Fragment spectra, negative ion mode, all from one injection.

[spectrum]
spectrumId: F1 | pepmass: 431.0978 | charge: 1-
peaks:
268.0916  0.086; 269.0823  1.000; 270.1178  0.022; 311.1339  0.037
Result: Tentative composition C21H19O10-. This scan alone may not settle the call. Confidence 0.86. Elutes at 2844 s. CE 35.
Fragment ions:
269.0823 C16H13O4-

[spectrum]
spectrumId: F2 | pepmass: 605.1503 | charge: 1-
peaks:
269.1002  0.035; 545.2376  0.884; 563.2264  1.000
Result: Ion formula C28H29O15-; adduct and structure open. This scan alone may not settle the call. Some main peaks are unassigned, so the spectrum may be mixed. Elutes at 2856 s. CE 35.

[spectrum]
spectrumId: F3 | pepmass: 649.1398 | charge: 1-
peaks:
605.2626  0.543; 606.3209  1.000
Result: Tentative composition C29H29O17-. Another ion of the same compound would help confirm this. Some main peaks are unassigned, so the spectrum may be mixed. Elutes at 2878 s. CE 35.

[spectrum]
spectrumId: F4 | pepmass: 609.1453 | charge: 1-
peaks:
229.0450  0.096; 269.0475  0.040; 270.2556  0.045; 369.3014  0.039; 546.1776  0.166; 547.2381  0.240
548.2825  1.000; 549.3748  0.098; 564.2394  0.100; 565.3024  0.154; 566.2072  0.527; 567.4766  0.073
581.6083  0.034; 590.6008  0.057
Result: Tentative composition C27H29O16-. Some main peaks are unassigned, so the spectrum may be mixed. Elutes at 2835 s. CE 35.

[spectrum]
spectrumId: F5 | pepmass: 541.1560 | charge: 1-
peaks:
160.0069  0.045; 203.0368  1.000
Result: Ion formula C24H29O14-; adduct and structure open. This scan alone may not settle the call. Elutes at 2822 s. CE 35.

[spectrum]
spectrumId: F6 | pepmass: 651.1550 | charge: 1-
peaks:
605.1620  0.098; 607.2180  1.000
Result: Tentative composition C29H31O17-. Another ion of the same compound would help confirm this. Some main peaks are unassigned, so the spectrum may be mixed. Elutes at 2858 s. CE 35.

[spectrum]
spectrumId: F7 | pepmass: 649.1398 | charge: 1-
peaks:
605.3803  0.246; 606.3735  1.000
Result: Tentative composition C29H29O17-. Another ion of the same compound would help confirm this. Some main peaks are unassigned, so the spectrum may be mixed. Elutes at 2876 s. CE 35.

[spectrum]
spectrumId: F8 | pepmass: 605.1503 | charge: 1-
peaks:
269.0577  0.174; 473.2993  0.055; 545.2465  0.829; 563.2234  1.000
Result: Ion formula C28H29O15-; adduct and structure open. This scan alone may not settle the call. Some main peaks are unassigned, so the spectrum may be mixed. Elutes at 2865 s. CE 35.

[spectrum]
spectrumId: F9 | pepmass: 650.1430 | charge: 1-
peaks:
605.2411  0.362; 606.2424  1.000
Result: Tentative composition C29H29O17-. What was isolated is the M+1 isotope of that ion. Elutes at 2866 s. CE 35.

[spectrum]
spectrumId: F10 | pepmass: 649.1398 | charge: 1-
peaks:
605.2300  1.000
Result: Tentative composition C29H29O17-. Another ion of the same compound would help confirm this. Some main peaks are unassigned, so the spectrum may be mixed. Elutes at 2880 s. CE 35.

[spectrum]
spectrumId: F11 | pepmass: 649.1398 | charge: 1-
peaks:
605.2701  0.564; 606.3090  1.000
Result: Tentative composition C29H29O17-. Another ion of the same compound would help confirm this. Some main peaks are unassigned, so the spectrum may be mixed. Elutes at 2873 s. CE 35.

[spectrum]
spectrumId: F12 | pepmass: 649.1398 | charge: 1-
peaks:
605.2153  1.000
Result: Tentative composition C29H29O17-. Another ion of the same compound would help confirm this. Some main peaks are unassigned, so the spectrum may be mixed. Elutes at 2877 s. CE 35.

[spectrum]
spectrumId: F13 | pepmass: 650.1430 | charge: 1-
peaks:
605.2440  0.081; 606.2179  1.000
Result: Tentative composition C29H29O17-. What was isolated is the M+1 isotope of that ion. Elutes at 2867 s. CE 35.

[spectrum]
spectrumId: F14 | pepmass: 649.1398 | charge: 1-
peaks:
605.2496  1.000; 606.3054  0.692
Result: Tentative composition C29H29O17-. This scan alone may not settle the call. Some main peaks are unassigned, so the spectrum may be mixed. Elutes at 2871 s. CE 35.

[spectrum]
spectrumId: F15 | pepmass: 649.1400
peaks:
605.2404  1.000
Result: Tentative composition C29H29O17-. This scan alone may not settle the call. Some main peaks are unassigned, so the spectrum may be mixed. Elutes at 2867 s. CE 35.

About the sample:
Listed for the study as a whole: Petroselinum crispum, blank sample
Mass spectrometer: LTQ-FT (Thermo Fisher Scientific)
Sample metadata: organism: Petroselinum crispum; treatment: cultivation shelf grown; tissue: root; cultivar: Paramount
Project: LC-MS analysis of parsley
